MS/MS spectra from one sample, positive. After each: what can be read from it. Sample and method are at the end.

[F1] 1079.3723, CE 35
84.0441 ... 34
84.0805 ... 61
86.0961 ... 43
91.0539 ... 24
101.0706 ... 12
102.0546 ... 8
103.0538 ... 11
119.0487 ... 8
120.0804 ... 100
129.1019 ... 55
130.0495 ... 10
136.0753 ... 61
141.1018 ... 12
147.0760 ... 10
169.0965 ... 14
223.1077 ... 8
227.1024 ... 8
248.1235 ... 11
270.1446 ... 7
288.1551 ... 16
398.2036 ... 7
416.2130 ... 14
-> By mass alone: 169.0965 C8H13N2O2+, 147.0760 C5H11N2O3+, 141.1018 C7H13N2O+, 136.0753 C8H10NO+, 130.0495 C5H8NO3+, 129.1019 C6H13N2O+, 120.0804 C8H10N+, 103.0538 C8H7+, 102.0546 C4H8NO2+, 101.0706 C4H9N2O+, 91.0539 C7H7+, 86.0961 C5H12N+, 84.0805 C5H10N+, 84.0441 C4H6NO+. Formula: undetermined. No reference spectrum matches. The spectrum may be mixed. It comes off at 494 s.

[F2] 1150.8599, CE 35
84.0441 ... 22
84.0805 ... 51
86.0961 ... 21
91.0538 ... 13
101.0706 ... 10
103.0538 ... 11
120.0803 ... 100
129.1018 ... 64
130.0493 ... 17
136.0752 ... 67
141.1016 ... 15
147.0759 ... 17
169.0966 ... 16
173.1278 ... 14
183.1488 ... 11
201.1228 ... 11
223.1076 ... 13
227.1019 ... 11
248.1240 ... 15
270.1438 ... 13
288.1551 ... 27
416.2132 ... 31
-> By mass alone: 173.1278 C8H17N2O2+, 169.0966 C8H13N2O2+, 147.0759 C5H11N2O3+, 141.1016 C7H13N2O+, 136.0752 C8H10NO+, 130.0493 C5H8NO3+, 129.1018 C6H13N2O+, 120.0803 C8H10N+, 103.0538 C8H7+, 101.0706 C4H9N2O+, 91.0538 C7H7+, 86.0961 C5H12N+, 84.0805 C5H10N+, 84.0441 C4H6NO+. Formula: undetermined. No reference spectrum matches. The spectrum may be mixed. It comes off at 492 s.

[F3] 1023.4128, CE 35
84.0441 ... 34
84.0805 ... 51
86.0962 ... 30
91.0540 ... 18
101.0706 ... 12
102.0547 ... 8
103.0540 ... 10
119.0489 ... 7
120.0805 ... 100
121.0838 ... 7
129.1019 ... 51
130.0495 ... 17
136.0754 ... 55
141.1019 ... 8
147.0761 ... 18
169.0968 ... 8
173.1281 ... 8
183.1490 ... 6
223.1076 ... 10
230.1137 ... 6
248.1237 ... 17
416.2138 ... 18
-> By mass alone: 173.1281 C8H17N2O2+, 169.0968 C8H13N2O2+, 147.0761 C5H11N2O3+, 141.1019 C7H13N2O+, 136.0754 C8H10NO+, 130.0495 C5H8NO3+, 129.1019 C6H13N2O+, 120.0805 C8H10N+, 103.0540 C8H7+, 102.0547 C4H8NO2+, 101.0706 C4H9N2O+, 91.0540 C7H7+, 86.0962 C5H12N+, 84.0805 C5H10N+, 84.0441 C4H6NO+. Formula: undetermined. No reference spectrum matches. The spectrum may be mixed. It comes off at 489 s.

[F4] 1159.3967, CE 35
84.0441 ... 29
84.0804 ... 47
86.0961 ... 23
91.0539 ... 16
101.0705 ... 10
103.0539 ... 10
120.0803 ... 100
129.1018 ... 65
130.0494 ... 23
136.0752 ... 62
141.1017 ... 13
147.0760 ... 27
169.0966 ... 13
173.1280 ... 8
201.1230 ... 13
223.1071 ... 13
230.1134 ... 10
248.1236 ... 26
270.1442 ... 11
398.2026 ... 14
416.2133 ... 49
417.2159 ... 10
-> Likely multiply charged ion. Another ion of the same compound would help confirm this. Estimated probability 0.90. The spectrum may be mixed. It comes off at 489 s.

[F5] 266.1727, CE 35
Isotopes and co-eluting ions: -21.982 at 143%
72.0442 ... 15 C3H6NO+
73.0282 ... 16 C3H5O2+
75.0258 ... 23
88.0753 ... 16 C4H10NO+
102.0911 ... 16 C5H12NO+
121.0644 ... 28 C8H9O+
149.0957 ... 81 C10H13O+
150.0992 ... 33
151.1025 ... 21
266.1720 ... 100 C13H25NNaO3+ precursor
-> Ion C13H25NNaO3+, likely [M+Na]+ of C13H25NO3; structure open. Another ion of the same compound would help confirm this. Estimated probability 0.86. It comes off at 493 s.

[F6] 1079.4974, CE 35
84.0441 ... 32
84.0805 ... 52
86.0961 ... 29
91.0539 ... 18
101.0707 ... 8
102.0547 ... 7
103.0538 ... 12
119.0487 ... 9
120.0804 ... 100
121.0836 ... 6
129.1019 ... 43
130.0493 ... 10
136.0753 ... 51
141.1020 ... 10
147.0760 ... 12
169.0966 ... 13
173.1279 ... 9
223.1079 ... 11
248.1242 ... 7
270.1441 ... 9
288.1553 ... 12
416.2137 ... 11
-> By mass alone: 173.1279 C8H17N2O2+, 169.0966 C8H13N2O2+, 147.0760 C5H11N2O3+, 141.1020 C7H13N2O+, 136.0753 C8H10NO+, 130.0493 C5H8NO3+, 129.1019 C6H13N2O+, 120.0804 C8H10N+, 103.0538 C8H7+, 102.0547 C4H8NO2+, 101.0707 C4H9N2O+, 91.0539 C7H7+, 86.0961 C5H12N+, 84.0805 C5H10N+, 84.0441 C4H6NO+. Formula: undetermined. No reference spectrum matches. The spectrum may be mixed. It comes off at 487 s.

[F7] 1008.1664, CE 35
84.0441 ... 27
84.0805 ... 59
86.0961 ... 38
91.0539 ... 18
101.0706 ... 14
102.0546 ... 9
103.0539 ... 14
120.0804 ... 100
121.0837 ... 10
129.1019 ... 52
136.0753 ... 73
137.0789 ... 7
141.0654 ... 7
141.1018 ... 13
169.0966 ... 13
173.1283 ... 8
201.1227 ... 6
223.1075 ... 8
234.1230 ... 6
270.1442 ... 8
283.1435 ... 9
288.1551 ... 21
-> By mass alone: 173.1283 C8H17N2O2+, 169.0966 C8H13N2O2+, 141.1018 C7H13N2O+, 141.0654 C6H9N2O2+, 136.0753 C8H10NO+, 129.1019 C6H13N2O+, 120.0804 C8H10N+, 103.0539 C8H7+, 102.0546 C4H8NO2+, 101.0706 C4H9N2O+, 91.0539 C7H7+, 86.0961 C5H12N+, 84.0805 C5H10N+, 84.0441 C4H6NO+. Formula: undetermined. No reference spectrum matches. It comes off at 486 s.

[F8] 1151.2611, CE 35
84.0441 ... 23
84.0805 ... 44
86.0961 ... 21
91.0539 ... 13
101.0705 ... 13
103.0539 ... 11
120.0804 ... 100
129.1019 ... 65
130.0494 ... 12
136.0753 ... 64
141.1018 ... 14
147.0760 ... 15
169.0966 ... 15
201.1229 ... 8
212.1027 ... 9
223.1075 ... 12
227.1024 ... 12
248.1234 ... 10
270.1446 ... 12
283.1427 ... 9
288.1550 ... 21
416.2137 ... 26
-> By mass alone: 169.0966 C8H13N2O2+, 147.0760 C5H11N2O3+, 141.1018 C7H13N2O+, 136.0753 C8H10NO+, 130.0494 C5H8NO3+, 129.1019 C6H13N2O+, 120.0804 C8H10N+, 103.0539 C8H7+, 101.0705 C4H9N2O+, 91.0539 C7H7+, 86.0961 C5H12N+, 84.0805 C5H10N+, 84.0441 C4H6NO+. Formula: undetermined. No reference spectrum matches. The spectrum may be mixed. It comes off at 490 s.

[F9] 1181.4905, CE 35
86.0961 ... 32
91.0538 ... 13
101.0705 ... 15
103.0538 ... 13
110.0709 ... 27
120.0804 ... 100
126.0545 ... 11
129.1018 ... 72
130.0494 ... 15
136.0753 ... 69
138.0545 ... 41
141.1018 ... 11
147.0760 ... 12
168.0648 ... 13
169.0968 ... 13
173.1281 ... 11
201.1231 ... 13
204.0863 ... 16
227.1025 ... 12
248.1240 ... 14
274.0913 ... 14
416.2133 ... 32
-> By mass alone: 173.1281 C8H17N2O2+, 169.0968 C8H13N2O2+, 168.0648 C8H10NO3+, 147.0760 C5H11N2O3+, 141.1018 C7H13N2O+, 138.0545 C7H8NO2+, 136.0753 C8H10NO+, 130.0494 C5H8NO3+, 129.1018 C6H13N2O+, 126.0545 C6H8NO2+, 120.0804 C8H10N+, 110.0709 C5H8N3+, 103.0538 C8H7+, 101.0705 C4H9N2O+, 91.0538 C7H7+, 86.0961 C5H12N+. Formula: undetermined. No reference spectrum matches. It comes off at 483 s.

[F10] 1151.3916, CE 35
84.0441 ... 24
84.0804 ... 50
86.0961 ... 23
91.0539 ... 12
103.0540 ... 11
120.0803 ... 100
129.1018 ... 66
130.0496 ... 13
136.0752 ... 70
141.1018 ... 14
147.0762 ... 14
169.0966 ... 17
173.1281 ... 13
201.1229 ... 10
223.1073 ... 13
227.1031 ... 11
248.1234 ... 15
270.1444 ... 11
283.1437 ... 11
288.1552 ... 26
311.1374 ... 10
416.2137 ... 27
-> By mass alone: 173.1281 C8H17N2O2+, 169.0966 C8H13N2O2+, 147.0762 C5H11N2O3+, 141.1018 C7H13N2O+, 136.0752 C8H10NO+, 130.0496 C5H8NO3+, 129.1018 C6H13N2O+, 120.0803 C8H10N+, 103.0540 C8H7+, 91.0539 C7H7+, 86.0961 C5H12N+, 84.0804 C5H10N+, 84.0441 C4H6NO+. Formula: undetermined. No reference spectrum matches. The spectrum may be mixed. It comes off at 486 s.

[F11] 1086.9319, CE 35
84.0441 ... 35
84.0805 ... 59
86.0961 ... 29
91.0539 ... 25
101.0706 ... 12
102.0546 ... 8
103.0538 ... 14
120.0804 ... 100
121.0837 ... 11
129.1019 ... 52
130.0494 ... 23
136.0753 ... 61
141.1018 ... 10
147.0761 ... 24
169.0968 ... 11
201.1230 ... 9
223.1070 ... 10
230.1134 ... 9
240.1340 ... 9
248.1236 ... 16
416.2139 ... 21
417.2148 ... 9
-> By mass alone: 169.0968 C8H13N2O2+, 147.0761 C5H11N2O3+, 141.1018 C7H13N2O+, 136.0753 C8H10NO+, 130.0494 C5H8NO3+, 129.1019 C6H13N2O+, 120.0804 C8H10N+, 103.0538 C8H7+, 102.0546 C4H8NO2+, 101.0706 C4H9N2O+, 91.0539 C7H7+, 86.0961 C5H12N+, 84.0805 C5H10N+, 84.0441 C4H6NO+. Formula: undetermined. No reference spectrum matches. The spectrum may be mixed. It comes off at 491 s.

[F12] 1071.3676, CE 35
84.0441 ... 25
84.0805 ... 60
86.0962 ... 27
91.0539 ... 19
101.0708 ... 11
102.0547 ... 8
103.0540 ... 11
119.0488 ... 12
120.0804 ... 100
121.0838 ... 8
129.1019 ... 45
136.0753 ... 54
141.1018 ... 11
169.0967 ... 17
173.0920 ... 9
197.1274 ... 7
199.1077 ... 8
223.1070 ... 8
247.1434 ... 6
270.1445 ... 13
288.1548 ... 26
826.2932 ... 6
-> By mass alone: 173.0920 C7H13N2O3+, 169.0967 C8H13N2O2+, 141.1018 C7H13N2O+, 136.0753 C8H10NO+, 129.1019 C6H13N2O+, 120.0804 C8H10N+, 103.0540 C8H7+, 102.0547 C4H8NO2+, 101.0708 C4H9N2O+, 91.0539 C7H7+, 86.0962 C5H12N+, 84.0805 C5H10N+, 84.0441 C4H6NO+. Formula: undetermined. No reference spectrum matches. The spectrum may be mixed. It comes off at 487 s.

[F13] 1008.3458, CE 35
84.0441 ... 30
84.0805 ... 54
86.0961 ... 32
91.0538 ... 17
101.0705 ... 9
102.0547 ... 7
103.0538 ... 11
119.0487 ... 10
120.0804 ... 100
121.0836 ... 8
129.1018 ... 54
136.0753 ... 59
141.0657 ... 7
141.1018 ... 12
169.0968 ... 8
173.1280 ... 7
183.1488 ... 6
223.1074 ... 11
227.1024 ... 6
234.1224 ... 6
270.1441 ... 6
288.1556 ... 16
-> By mass alone: 173.1280 C8H17N2O2+, 169.0968 C8H13N2O2+, 141.1018 C7H13N2O+, 141.0657 C6H9N2O2+, 136.0753 C8H10NO+, 129.1018 C6H13N2O+, 120.0804 C8H10N+, 103.0538 C8H7+, 102.0547 C4H8NO2+, 101.0705 C4H9N2O+, 91.0538 C7H7+, 86.0961 C5H12N+, 84.0805 C5H10N+, 84.0441 C4H6NO+. Formula: undetermined. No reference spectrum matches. It comes off at 485 s.

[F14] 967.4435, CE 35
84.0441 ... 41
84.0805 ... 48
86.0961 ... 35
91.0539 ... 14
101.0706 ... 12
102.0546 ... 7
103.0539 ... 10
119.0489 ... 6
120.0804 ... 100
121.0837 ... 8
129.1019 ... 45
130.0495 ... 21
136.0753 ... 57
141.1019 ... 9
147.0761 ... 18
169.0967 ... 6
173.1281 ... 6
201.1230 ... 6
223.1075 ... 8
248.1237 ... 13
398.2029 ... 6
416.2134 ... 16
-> By mass alone: 173.1281 C8H17N2O2+, 169.0967 C8H13N2O2+, 147.0761 C5H11N2O3+, 141.1019 C7H13N2O+, 136.0753 C8H10NO+, 130.0495 C5H8NO3+, 129.1019 C6H13N2O+, 120.0804 C8H10N+, 103.0539 C8H7+, 102.0546 C4H8NO2+, 101.0706 C4H9N2O+, 91.0539 C7H7+, 86.0961 C5H12N+, 84.0805 C5H10N+, 84.0441 C4H6NO+. Formula: undetermined. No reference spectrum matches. The spectrum may be mixed. It comes off at 483 s.

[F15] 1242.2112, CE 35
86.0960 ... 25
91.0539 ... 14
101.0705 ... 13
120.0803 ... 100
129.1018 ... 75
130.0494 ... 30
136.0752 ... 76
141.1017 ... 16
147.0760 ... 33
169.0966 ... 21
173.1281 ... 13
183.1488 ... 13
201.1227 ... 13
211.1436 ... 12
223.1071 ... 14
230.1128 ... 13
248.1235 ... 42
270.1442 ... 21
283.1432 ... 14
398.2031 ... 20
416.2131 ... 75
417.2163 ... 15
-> By mass alone: 173.1281 C8H17N2O2+, 169.0966 C8H13N2O2+, 147.0760 C5H11N2O3+, 141.1017 C7H13N2O+, 136.0752 C8H10NO+, 130.0494 C5H8NO3+, 129.1018 C6H13N2O+, 120.0803 C8H10N+, 101.0705 C4H9N2O+, 91.0539 C7H7+, 86.0960 C5H12N+. Formula: undetermined. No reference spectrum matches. The spectrum may be mixed. It comes off at 486 s.

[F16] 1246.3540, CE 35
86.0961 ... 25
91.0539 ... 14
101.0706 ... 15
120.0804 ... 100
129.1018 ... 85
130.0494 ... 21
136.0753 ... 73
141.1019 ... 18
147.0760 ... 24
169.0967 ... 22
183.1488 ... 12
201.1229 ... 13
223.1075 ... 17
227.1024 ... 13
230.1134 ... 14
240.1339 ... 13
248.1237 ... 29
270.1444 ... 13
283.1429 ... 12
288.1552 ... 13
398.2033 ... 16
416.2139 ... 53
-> By mass alone: 169.0967 C8H13N2O2+, 147.0760 C5H11N2O3+, 141.1019 C7H13N2O+, 136.0753 C8H10NO+, 130.0494 C5H8NO3+, 129.1018 C6H13N2O+, 120.0804 C8H10N+, 101.0706 C4H9N2O+, 91.0539 C7H7+, 86.0961 C5H12N+. Formula: undetermined. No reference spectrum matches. It comes off at 483 s.

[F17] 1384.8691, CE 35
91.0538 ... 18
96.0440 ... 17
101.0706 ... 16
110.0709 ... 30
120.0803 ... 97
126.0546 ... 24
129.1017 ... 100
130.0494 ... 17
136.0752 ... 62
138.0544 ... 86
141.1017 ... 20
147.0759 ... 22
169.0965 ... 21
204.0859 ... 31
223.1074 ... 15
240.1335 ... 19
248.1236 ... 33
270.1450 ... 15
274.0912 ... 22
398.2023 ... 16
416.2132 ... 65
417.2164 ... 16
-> By mass alone: 169.0965 C8H13N2O2+, 147.0759 C5H11N2O3+, 141.1017 C7H13N2O+, 138.0544 C7H8NO2+, 136.0752 C8H10NO+, 130.0494 C5H8NO3+, 129.1017 C6H13N2O+, 126.0546 C6H8NO2+, 120.0803 C8H10N+, 110.0709 C5H8N3+, 101.0706 C4H9N2O+, 96.0440 C5H6NO+, 91.0538 C7H7+. Formula: undetermined. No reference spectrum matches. It comes off at 482 s.

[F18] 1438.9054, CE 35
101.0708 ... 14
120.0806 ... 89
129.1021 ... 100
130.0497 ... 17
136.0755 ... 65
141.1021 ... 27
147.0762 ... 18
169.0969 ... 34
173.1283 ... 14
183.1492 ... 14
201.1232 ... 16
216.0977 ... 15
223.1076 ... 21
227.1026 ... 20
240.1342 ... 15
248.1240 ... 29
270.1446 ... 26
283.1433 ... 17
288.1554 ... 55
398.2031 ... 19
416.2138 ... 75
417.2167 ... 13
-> By mass alone: 173.1283 C8H17N2O2+, 169.0969 C8H13N2O2+, 147.0762 C5H11N2O3+, 141.1021 C7H13N2O+, 136.0755 C8H10NO+, 130.0497 C5H8NO3+, 129.1021 C6H13N2O+, 120.0806 C8H10N+, 101.0708 C4H9N2O+. Formula: undetermined. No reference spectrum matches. The spectrum may be mixed. It comes off at 494 s.

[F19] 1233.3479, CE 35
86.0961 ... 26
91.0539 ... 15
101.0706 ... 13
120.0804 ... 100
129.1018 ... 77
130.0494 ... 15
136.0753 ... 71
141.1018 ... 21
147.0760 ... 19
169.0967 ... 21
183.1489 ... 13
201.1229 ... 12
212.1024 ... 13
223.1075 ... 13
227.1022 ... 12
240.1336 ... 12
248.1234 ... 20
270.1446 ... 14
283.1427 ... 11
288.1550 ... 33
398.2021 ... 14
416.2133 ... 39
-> By mass alone: 169.0967 C8H13N2O2+, 147.0760 C5H11N2O3+, 141.1018 C7H13N2O+, 136.0753 C8H10NO+, 130.0494 C5H8NO3+, 129.1018 C6H13N2O+, 120.0804 C8H10N+, 101.0706 C4H9N2O+, 91.0539 C7H7+, 86.0961 C5H12N+. Formula: undetermined. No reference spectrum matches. The spectrum may be mixed. It comes off at 490 s.

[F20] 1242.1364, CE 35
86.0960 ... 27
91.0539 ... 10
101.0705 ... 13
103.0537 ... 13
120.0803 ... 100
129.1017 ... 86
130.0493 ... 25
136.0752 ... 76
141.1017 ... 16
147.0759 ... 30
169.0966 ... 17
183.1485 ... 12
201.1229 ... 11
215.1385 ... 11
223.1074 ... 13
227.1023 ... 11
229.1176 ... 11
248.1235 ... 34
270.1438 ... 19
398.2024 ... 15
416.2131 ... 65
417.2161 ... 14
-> By mass alone: 169.0966 C8H13N2O2+, 147.0759 C5H11N2O3+, 141.1017 C7H13N2O+, 136.0752 C8H10NO+, 130.0493 C5H8NO3+, 129.1017 C6H13N2O+, 120.0803 C8H10N+, 103.0537 C8H7+, 101.0705 C4H9N2O+, 91.0539 C7H7+, 86.0960 C5H12N+. Formula: undetermined. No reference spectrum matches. The spectrum may be mixed. It comes off at 491 s.

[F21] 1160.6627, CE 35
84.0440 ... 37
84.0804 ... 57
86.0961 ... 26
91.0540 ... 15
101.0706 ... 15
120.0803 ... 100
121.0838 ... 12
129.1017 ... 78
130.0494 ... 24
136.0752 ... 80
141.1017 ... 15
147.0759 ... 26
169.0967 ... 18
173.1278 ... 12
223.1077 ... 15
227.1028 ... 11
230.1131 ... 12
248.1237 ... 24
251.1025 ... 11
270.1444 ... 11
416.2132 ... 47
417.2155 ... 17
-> By mass alone: 173.1278 C8H17N2O2+, 169.0967 C8H13N2O2+, 147.0759 C5H11N2O3+, 141.1017 C7H13N2O+, 136.0752 C8H10NO+, 130.0494 C5H8NO3+, 129.1017 C6H13N2O+, 120.0803 C8H10N+, 101.0706 C4H9N2O+, 91.0540 C7H7+, 86.0961 C5H12N+, 84.0804 C5H10N+, 84.0440 C4H6NO+. Formula: undetermined. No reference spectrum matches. The spectrum may be mixed. It comes off at 484 s.

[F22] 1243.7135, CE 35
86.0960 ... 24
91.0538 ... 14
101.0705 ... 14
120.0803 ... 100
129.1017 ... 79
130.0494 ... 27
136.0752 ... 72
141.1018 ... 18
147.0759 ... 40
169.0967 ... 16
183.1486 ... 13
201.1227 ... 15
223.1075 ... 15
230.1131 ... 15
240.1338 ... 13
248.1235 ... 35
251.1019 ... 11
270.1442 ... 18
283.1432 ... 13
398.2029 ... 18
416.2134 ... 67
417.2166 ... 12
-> By mass alone: 169.0967 C8H13N2O2+, 147.0759 C5H11N2O3+, 141.1018 C7H13N2O+, 136.0752 C8H10NO+, 130.0494 C5H8NO3+, 129.1017 C6H13N2O+, 120.0803 C8H10N+, 101.0705 C4H9N2O+, 91.0538 C7H7+, 86.0960 C5H12N+. Formula: undetermined. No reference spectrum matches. The spectrum may be mixed. It comes off at 483 s.

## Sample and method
Organism: Homo sapiens
MS platform: Thermo Orbitrap Fusion Lumos Tribrid
Study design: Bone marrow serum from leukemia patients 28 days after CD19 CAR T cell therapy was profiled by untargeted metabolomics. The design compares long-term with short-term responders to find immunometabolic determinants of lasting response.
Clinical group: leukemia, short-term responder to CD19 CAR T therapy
Method: reversed-phase positive
Time: day 28 after CAR T infusion
Material: bone marrow serum
Treatment: CD19 CAR T cell therapy
Project: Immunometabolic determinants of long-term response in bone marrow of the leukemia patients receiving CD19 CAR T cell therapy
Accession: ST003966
